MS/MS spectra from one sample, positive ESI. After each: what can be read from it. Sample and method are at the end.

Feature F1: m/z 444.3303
57.069 521 C4H9+ (*C(C)(C)C)
89.059 633
121.065 328 C8H9O+
133.085 807
165.090 734 C10H13O2+
177.112 182
209.116 354 C12H17O3+
233.190 223 C16H25O+ (*CCOc1ccc(C(C)(C)CC(C)(C)C)cc1)
277.216 450
315.180 999 C16H27O6+ (*c1ccc(OCCOCCOCCOCCOCCO)cc1)
Likely CC(C)(C)CC(C)(C)c1ccc(OCCOCCOCCOCCOCCO)cc1 (C24H42O6, [M+NH4]+). Likely class: Benzene and substituted derivatives. Retention 990 s.
Candidates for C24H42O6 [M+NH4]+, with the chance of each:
  CC(C)(C)CC(C)(C)c1ccc(OCCOCCOCCOCCOCCO)cc1 (76%)
  other (24%)

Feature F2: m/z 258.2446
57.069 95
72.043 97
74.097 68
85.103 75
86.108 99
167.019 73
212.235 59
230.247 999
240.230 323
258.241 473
Unassigned. Retention 991 s.

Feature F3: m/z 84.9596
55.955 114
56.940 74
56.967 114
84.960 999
Likely inorganic or metal-containing ion. Retention 992 s.

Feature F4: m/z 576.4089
57.069 171 C4H9+
87.043 171 C4H7O2+
89.060 980 C4H9O2+
133.086 999 C6H13O3+
177.112 350 C8H17O4+
233.190 175 C16H25O+
277.216 735 C18H29O2+
447.258 164 C22H39O9+
559.384 309 C30H55O9+ (loss of NH3)
576.408 205 precursor
Tentatively Anapoe-X-114, CC(C)(C)CC(C)(C)c1ccc(OCCOCCOCCOCCOCCOCCOCCOCCO)cc1 (C30H54O9, [M+NH4]+). Retention 995 s.
Candidates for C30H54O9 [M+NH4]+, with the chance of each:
  Anapoe-X-114, CC(C)(C)CC(C)(C)c1ccc(OCCOCCOCCOCCOCCOCCOCCOCCO)cc1 (52%)
  CCCCCCCCc1ccc(OCCOCCOCCOCCOCCOCCOCCOCCO)cc1 (11%)
  other (37%)

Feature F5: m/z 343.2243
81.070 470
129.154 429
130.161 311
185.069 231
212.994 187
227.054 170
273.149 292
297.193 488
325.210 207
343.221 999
No confident match or formula. Retention 996 s.

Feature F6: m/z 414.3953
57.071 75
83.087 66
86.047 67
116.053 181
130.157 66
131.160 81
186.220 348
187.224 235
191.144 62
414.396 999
No confident match or formula. Retention 997 s.

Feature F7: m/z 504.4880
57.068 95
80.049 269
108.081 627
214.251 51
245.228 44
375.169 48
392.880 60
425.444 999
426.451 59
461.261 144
No annotation. Retention 998 s.

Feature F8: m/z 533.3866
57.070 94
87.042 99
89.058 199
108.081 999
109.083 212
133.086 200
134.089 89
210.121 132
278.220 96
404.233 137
Not annotated. Retention 998 s.

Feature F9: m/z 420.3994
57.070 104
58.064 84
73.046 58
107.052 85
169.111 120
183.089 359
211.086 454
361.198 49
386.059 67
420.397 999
Unknown. Retention 998 s.

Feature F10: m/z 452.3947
57.069 368 C4H9+
58.039 213
85.101 151 C6H13+
89.059 999
111.117 132 C8H15+
133.085 839
177.111 173
239.148 259 C10H23O6+
269.299 207
384.097 168
C24H54NO6+; most likely C24H50O6 as [M+NH4]+. No structure assigned. Likely class: Organooxygen compounds. This scan alone may not settle the call. Retention 999 s.
Candidates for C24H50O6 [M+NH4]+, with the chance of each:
  CCCCCCCCCCCCCCOCCOCCOCCOCCOCCO (44%)
  other (56%)

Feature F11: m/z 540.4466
57.069 155 C4H9+
71.085 273 C5H11+
73.065 215 C4H9O+
85.099 381
89.059 999
133.085 830
177.111 229
285.277 131 C18H37O2+
327.201 191 C14H31O8+
467.249 138
C28H62NO8+; most likely C28H58O8 as [M+NH4]+. No structure assigned. Likely class: Organooxygen compounds. Retention 1001 s.
Candidates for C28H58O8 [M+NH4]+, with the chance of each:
  CCCCCCCCCCCCCCOCCOCCOCCOCCOCCOCCOCCO (39%)
  CCCCCCCCOCCOCCOCCOCCOCCOCCOCCOCCCCCC (14%)
  CCCCCCCOCCOCCOCCOCCOCCOCCOCCOCCCCCCC (4%)
  other (43%)

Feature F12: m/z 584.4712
71.085 397 C5H11+
85.098 190
86.099 121
89.060 999 C4H9O2+
133.086 587 C6H13O3+
254.139 104
309.187 191 C14H29O7+
371.224 225 C16H35O9+
381.243 110
567.438 120
[M+NH4]+ of C30H62O9; a weak lead is CCCCCCCCCCCCCCOCCOCCOCCOCCOCCOCCOCCOCCO or something close to it. Likely class: Organooxygen compounds. Retention 1002 s.
Candidates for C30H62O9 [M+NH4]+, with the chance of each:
  CCCCCCCCCCCCCCOCCOCCOCCOCCOCCOCCOCCOCCO (65%)
  other (35%)

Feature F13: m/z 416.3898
75.027 105 C3H7S+
77.004 136
102.126 107 C6H16N+
129.072 112 C7H13S+
311.286 135
360.325 96 C21H46NOS+ (loss of C4H8)
366.354 93
384.366 999 C24H50NS+ (loss of CH4O)
398.377 508 C25H52NS+ (loss of H2O)
416.390 892 precursor
Ion formula probably C25H54NOS+. Retention 1005 s.
Candidates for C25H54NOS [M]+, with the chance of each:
  didecyl-(3-methoxysulfanylpropyl)-methylazanium, CCCCCCCCCC[N+](C)(CCCCCCCCCC)CCCSOC (15%)
  other (85%)

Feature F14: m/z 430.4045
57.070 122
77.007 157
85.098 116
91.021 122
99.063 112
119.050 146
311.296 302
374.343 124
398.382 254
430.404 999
Precursor loses C4H8 to 374.343. Retention 1006 s.

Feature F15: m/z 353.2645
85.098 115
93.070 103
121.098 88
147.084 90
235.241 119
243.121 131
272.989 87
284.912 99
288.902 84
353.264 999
Not annotated. Retention 1008 s.

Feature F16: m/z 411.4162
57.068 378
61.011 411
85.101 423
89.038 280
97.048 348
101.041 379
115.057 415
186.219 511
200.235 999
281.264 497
Unassigned. Retention 1008 s.

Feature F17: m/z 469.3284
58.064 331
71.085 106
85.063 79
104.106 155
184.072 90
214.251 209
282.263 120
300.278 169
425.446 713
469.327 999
Ion formula probably C30H45O4+. The call may need more than this one scan. Much of the strong signal is not assigned to this ion. Retention 1009 s.

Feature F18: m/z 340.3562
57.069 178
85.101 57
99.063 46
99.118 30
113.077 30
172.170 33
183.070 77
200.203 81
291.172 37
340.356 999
Ion formula probably C22H46NO+. Retention 1010 s.

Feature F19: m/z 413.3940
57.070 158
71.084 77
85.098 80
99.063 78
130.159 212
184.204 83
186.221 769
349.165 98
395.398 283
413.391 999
Not annotated. Retention 1013 s.

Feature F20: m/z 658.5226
57.070 576 C4H9+
58.073 28
89.063 22
99.117 133 C7H15+
127.112 60 C8H15O+
371.281 62
396.096 17
497.382 999 C29H53O6+
497.715 14
498.384 131
[M+NH4]+ of C37H68O8; a weak lead is CCCCC(CC)C(=O)OCC(COC(=O)C(CC)CCCC)(COC(=O)C(CC)CCCC)COC(=O)C(CC)CCCC or something close to it. Likely class: Carboxylic acids and derivatives. Retention 1014 s.
Candidates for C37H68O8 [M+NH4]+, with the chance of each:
  CCCCC(CC)C(=O)OCC(COC(=O)C(CC)CCCC)(COC(=O)C(CC)CCCC)COC(=O)C(CC)CCCC (36%)
  CCCC(CCC)C(=O)OCC(COC(=O)C(CCC)CCC)(COC(=O)C(CCC)CCC)COC(=O)C(CCC)CCC (13%)
  CC(C)C(C(=O)OCC(COC(=O)C(C(C)C)C(C)C)(COC(=O)C(C(C)C)C(C)C)COC(=O)C(C(C)C)C(C)C)C(C)C (5%)
  [3-octanoyloxy-2,2-bis(octanoyloxymethyl)propyl] octanoate, CCCCCCCC(=O)OCC(COC(=O)CCCCCCC)(COC(=O)CCCCCCC)COC(=O)CCCCCCC (4%)
  other (42%)

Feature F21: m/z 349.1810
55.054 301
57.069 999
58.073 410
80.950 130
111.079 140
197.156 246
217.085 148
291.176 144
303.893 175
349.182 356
Unknown. Retention 1016 s.

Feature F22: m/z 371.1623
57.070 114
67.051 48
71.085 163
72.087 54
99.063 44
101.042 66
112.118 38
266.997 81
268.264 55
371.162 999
No annotation. Retention 1016 s.

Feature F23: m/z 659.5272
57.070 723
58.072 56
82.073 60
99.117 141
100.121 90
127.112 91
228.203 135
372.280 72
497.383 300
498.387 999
C37H72NO8+; most likely C37H68O8 as [M+NH4]+. No structure assigned. Likely class: Carboxylic acids and derivatives. What was isolated is the M+1 isotope of that ion. Retention 1017 s.

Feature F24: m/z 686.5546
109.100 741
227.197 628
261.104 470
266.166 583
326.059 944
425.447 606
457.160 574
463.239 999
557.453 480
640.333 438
Ion formula probably C39H76NO8+. This scan alone may not settle the call. Retention 1017 s.

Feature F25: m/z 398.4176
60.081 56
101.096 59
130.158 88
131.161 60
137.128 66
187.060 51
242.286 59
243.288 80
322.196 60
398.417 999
Ion formula probably C25H53N2O+. What was isolated is the M+1 isotope of that ion. Retention 1019 s.

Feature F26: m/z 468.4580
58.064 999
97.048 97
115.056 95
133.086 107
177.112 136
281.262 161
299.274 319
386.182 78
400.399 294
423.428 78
Unknown. Retention 1020 s.

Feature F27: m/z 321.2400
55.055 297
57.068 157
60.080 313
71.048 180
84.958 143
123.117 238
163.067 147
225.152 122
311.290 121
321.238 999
Ion formula probably C18H34NaO3+. This ion alone may not settle the call. Retention 1020 s.

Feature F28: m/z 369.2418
109.101 462 C8H13+
135.080 440 C9H11O+
135.116 562 C10H15+
147.117 520 C11H15+
161.132 672 C12H17+
175.149 586
191.107 999 C12H15O2+
191.142 965 C13H19O+
259.243 300
313.180 290 C20H25O3+ (loss of C4H8)
C24H33O3+; most likely C24H32O3 as [M+H]+. No structure assigned. This scan alone may not settle the call. Retention 1023 s.

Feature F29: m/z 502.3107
85.064 110 C5H9O+
111.079 118 C7H11O+
127.075 65 C7H11O2+
133.101 999 C10H13+
147.082 83
149.095 296 C10H13O+
153.091 93 C9H13O2+
171.101 290 C9H15O3+
189.111 203 C9H17O4+
361.275 124 C26H35N+•
Likely CCCc1ccc(C2OC(C(O)CO)C3OC(c4ccc(CCC)cc4)OC(CCC)C3O2)cc1 (C29H40O6, [M+NH4]+). Likely class: Benzene and substituted derivatives. Retention 1024 s.
Candidates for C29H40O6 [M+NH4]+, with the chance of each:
  CCCc1ccc(C2OC(C(O)CO)C3OC(c4ccc(CCC)cc4)OC(CCC)C3O2)cc1 (78%)
  other (22%)

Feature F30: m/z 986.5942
127.074 41 C7H11O2+
133.101 999 C10H13+
149.095 154 C10H13O+
153.091 37
171.101 196 C9H15O3+
189.111 434 C9H17O4+
337.199 313 C19H29O5+
351.176 60 C19H27O6+
485.286 493 C29H41O6+
486.286 34
Likely CCCc1ccc(C2OC(C(O)CO)C3OC(c4ccc(CCC)cc4)OC(CCC)C3O2)cc1 (C29H40O6, [2M+NH4]+). Likely class: Benzene and substituted derivatives. This ion alone may not settle the call. Retention 1025 s.

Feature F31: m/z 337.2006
57.035 338
57.068 963
85.063 500
93.068 270 C7H9+
111.080 543 C7H11O+
125.097 263
133.100 685 C10H13+
149.096 999 C10H13O+
153.090 285 C9H13O2+
171.099 405 C9H15O3+
C19H29O5+; most likely C19H28O5 as [M+H]+. No structure assigned. Retention 1026 s.

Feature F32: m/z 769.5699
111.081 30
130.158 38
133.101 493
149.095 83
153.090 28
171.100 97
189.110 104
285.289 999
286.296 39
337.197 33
Ion formula probably C44H82O8P+. This ion alone may not settle the call. Much of the strong signal is not assigned to this ion. Retention 1027 s.

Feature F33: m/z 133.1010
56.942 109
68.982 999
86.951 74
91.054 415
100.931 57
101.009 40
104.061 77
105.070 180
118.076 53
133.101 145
Ion formula probably C10H13+. May be an in-source fragment. Much of the strong signal is not assigned to this ion. Retention 1027 s.

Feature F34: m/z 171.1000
57.033 258 C3H5O+
57.069 999 C4H9+
69.070 365 C5H9+
71.047 373
81.069 987 C6H9+ (loss of C3H6O3)
85.028 650 C4H5O2+ (loss of C5H10O)
88.997 287
93.069 690 C7H9+ (loss of C2H6O3)
111.080 536 C7H11O+ (loss of C2H4O2)
138.992 359
Ion formula probably C9H15O3+. Retention 1029 s.
Candidates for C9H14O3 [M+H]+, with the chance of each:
  7-oxabicyclo[4.1.0]heptan-3-ylmethyl acetate, CC(=O)OCC1CCC2OC2C1 (12%)
  other (88%)

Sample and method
Organism or sample type: Mus musculus
Mass spectrometer: 6545 Q-TOF LC/MS
Study design: Bronchoalveolar lavage fluid from mice with or without induced acute respiratory distress syndrome (ARDS) was profiled by untargeted LC-MS/MS. ARDS mice received sham, LPS, or engineered extracellular vesicles (IL4 or IL10) treatments, compared with healthy controls.
Latitude and longitude as deposited: 40.00 N, 83.02 W
Extract: chloroform-methanol-water (1:3:1)
Health: ARDS
Treatment: ARDS, LPS
Material: bronchoalveolar lavage fluid
Title: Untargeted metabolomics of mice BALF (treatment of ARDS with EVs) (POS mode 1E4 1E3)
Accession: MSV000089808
